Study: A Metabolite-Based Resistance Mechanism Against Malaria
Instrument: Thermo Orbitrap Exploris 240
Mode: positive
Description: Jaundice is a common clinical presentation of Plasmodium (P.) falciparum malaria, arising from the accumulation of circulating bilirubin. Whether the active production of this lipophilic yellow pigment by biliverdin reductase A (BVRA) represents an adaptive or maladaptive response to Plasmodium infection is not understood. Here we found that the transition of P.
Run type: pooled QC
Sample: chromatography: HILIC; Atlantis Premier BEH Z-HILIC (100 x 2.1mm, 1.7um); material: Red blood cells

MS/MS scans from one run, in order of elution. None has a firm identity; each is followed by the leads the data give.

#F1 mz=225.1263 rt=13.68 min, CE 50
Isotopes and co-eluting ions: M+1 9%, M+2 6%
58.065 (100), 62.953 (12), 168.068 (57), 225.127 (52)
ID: Ion formula C8H21N2O3S+; adduct and structure open. A better scan would help confirm this.
Candidates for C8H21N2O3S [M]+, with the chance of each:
3-aminopropyl-dimethyl-(3-sulfopropyl)azanium, C[N+](C)(CCCN)CCCS(=O)(=O)O (0.30)
something else (0.70)
Assigned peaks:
m/z 225.127 C8H21N2O3S+ (precursor)
m/z 168.068 C5H14NO3S+ (loss of C3H7N)
m/z 58.065 C3H8N+

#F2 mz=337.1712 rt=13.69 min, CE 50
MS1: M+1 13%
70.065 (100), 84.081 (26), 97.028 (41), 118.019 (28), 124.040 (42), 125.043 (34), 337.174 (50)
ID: Likely formula C12H24N4O7 ([M+H]+, ion C12H25N4O7+). A better scan would help confirm this.
Assigned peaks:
m/z 337.174 C12H25N4O7+ (precursor)
m/z 124.040 C6H6NO2+
m/z 97.028 C5H5O2+
m/z 84.081 C5H10N+
m/z 70.065 C4H8N+

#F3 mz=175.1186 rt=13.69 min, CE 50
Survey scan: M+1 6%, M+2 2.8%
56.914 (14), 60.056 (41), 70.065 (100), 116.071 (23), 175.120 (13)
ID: Likely Arginine, NC(N)=NCCCC(N)C(=O)O (C6H14N4O2, [M+H]+). Likely class: Carboxylic acids and derivatives.
Candidates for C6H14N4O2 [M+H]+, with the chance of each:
Arginine, NC(N)=NCCCC(N)C(=O)O (0.89)
something else (0.11)
Assigned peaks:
m/z 175.120 C6H15N4O2+ (precursor)
m/z 116.071 C5H10NO2+ (piece *CCCC(N)C(=O)O)
m/z 70.065 C4H8N+

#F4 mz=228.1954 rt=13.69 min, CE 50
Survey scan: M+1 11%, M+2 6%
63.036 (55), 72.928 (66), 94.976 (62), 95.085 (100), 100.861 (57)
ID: Ion formula C13H26NO2+; adduct and structure open. Much of the strong signal is not assigned to this ion.

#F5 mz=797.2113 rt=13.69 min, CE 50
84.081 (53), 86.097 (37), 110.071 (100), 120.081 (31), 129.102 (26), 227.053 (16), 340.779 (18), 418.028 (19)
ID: Small ions: 129.102 C6H13N2O+, 110.071 C5H8N3+, 86.097 C5H12N+, 84.081 C5H10N+. Often a marker: 110.071 (histidine immonium), 86.097 (leucine or isoleucine immonium), 84.081 (lysine or pipecolate immonium); isomers are possible. The spectrum may be mixed.

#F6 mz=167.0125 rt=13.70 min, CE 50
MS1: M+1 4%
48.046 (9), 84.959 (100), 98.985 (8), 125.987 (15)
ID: Likely inorganic or metal-containing ion.

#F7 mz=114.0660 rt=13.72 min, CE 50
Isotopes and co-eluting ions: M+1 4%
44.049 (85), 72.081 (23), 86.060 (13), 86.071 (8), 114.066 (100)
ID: Likely Creatinine, CN1CC(=O)NC1=N (C4H7N3O, [M+H]+).
Candidates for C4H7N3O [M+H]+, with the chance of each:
Creatinine, CN1CC(=O)NC1=N (0.87)
something else (0.13)
Assigned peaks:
m/z 114.066 C4H8N3O+ (precursor)
m/z 86.071 C3H8N3+ (loss of CO)
m/z 44.049 C2H6N+ (loss of C2H2N2O)

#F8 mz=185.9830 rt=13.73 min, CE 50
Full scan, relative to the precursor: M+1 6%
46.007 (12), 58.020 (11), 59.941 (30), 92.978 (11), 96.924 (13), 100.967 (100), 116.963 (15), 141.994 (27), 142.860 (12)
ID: Likely inorganic or metal-containing ion.

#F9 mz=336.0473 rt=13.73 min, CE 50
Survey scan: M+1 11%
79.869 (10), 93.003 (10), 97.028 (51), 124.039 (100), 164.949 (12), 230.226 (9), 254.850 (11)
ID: Likely nicotinate mononucleotide, O=C([O-])c1ccc[n+](C2OC(COP(=O)(O)O)C(O)C2O)c1 (C11H14NO9P, [M+H]+).
Candidates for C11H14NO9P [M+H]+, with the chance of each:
nicotinate mononucleotide, O=C([O-])c1ccc[n+](C2OC(COP(=O)(O)O)C(O)C2O)c1 (0.81)
something else (0.19)
Assigned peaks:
m/z 124.039 C6H6NO2+ (piece *[n+]1cccc(C(=O)[O-])c1)
m/z 97.028 C5H5O2+

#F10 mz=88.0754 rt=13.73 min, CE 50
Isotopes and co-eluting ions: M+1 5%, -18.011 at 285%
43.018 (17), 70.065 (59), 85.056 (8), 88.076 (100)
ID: Likely formula C4H9NO ([M+H]+, ion C4H10NO+).
Candidates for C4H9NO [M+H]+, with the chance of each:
2-(1-Aziridinyl)ethanol, OCCN1CC1 (0.32)
something else (0.68)
Assigned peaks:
m/z 88.076 C4H10NO+ (precursor)
m/z 70.065 C4H8N+ (loss of H2O)
m/z 43.018 C2H3O+ (loss of C2H7N)

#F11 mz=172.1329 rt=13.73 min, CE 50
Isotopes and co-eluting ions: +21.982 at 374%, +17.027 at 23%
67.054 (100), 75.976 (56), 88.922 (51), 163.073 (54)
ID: Ion formula C9H18NO2+; adduct and structure open. Much of the strong signal is not assigned to this ion.

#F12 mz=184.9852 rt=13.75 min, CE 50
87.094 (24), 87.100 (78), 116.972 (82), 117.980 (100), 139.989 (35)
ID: Likely inorganic or metal-containing ion. A better scan would help confirm this.

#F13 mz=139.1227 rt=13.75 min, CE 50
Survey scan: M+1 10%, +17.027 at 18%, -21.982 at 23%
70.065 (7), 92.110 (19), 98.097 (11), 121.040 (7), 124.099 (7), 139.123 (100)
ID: Ion formula C8H15N2+; adduct and structure open.

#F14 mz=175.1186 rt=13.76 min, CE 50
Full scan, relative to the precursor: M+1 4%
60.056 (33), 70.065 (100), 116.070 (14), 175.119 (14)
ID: Likely Arginine, NC(N)=NCCCC(N)C(=O)O (C6H14N4O2, [M+H]+). Likely class: Carboxylic acids and derivatives.
Candidates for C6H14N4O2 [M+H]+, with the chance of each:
Arginine, NC(N)=NCCCC(N)C(=O)O (0.89)
something else (0.11)
Assigned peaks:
m/z 175.119 C6H15N4O2+ (precursor)
m/z 116.070 C5H10NO2+ (piece *CCCC(N)C(=O)O)
m/z 70.065 C4H8N+

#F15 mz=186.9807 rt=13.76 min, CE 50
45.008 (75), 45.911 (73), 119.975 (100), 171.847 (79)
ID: Likely inorganic or metal-containing ion.

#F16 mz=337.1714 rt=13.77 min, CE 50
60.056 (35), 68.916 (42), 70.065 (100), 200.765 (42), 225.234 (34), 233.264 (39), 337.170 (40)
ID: Ion formula C12H25N4O7+; adduct and structure open. A better scan would help confirm this.

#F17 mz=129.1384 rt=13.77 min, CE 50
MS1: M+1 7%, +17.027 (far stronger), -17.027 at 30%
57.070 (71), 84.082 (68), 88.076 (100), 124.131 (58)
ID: Ion formula C7H17N2+; adduct and structure open. May be an in-source fragment. Much of the strong signal is not assigned to this ion.

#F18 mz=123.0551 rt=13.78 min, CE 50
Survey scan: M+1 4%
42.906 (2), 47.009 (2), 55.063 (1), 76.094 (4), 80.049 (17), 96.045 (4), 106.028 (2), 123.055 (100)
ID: Likely formula C6H6N2O ([M+H]+, ion C6H7N2O+). A better scan would help confirm this.
Candidates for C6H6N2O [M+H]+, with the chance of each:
Nicotinamide, NC(=O)c1cccnc1 (0.44)
Isonicotinamide, NC(=O)c1ccncc1 (0.32)
something else (0.24)
Assigned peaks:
m/z 123.055 C6H7N2O+ (precursor)
m/z 96.045 C5H6NO+ (loss of HCN)
m/z 80.049 C5H6N+ (loss of HNCO)

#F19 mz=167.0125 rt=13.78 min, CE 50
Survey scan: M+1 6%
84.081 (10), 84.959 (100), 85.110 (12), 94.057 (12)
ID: Likely inorganic or metal-containing ion. A better scan would help confirm this.

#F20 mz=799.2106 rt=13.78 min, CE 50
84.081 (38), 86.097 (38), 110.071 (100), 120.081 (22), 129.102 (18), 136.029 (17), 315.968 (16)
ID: Small ions: 129.102 C6H13N2O+, 120.081 C8H10N+, 110.071 C5H8N3+, 86.097 C5H12N+, 84.081 C5H10N+. Often a marker: 120.081 (phenylalanine immonium), 110.071 (histidine immonium), 86.097 (leucine or isoleucine immonium); isomers are possible. The spectrum may be mixed.

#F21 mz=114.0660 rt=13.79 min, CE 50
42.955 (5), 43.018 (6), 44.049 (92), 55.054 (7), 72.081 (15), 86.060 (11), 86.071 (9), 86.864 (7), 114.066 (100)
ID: Likely Creatinine, CN1CC(=O)NC1=N (C4H7N3O, [M+H]+).
Candidates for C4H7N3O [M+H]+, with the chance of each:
Creatinine, CN1CC(=O)NC1=N (0.86)
something else (0.14)
Assigned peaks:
m/z 114.066 C4H8N3O+ (precursor)
m/z 86.071 C3H8N3+ (loss of CO)
m/z 44.049 C2H6N+ (loss of C2H2N2O)
m/z 43.018 C2H3O+ (loss of C2H5N3)

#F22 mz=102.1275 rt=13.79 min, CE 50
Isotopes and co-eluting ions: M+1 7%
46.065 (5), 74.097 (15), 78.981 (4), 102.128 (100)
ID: Likely formula C6H15N ([M+H]+, ion C6H16N+).
Candidates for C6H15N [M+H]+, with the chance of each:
Triethylamine, CCN(CC)CC (0.48)
hexylamine, CCCCCCN (0.05)
something else (0.47)
Assigned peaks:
m/z 102.128 C6H16N+ (precursor)
m/z 74.097 C4H12N+ (loss of C2H4)
m/z 46.065 C2H8N+ (loss of C4H8)

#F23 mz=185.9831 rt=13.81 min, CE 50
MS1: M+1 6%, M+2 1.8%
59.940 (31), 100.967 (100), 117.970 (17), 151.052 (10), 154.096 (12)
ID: Likely inorganic or metal-containing ion.

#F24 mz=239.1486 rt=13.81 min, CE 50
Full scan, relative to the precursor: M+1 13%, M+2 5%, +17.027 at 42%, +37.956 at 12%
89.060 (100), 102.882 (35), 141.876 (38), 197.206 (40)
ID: Ion formula C10H23O6+; adduct and structure open. A better scan would help confirm this.

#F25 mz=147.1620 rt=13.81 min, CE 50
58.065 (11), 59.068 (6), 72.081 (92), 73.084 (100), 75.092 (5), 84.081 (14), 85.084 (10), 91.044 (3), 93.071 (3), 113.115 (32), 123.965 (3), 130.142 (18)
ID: Small ions: 75.092 C3H11N2+, 72.081 C4H10N+, 58.065 C3H8N+. The spectrum may be mixed.
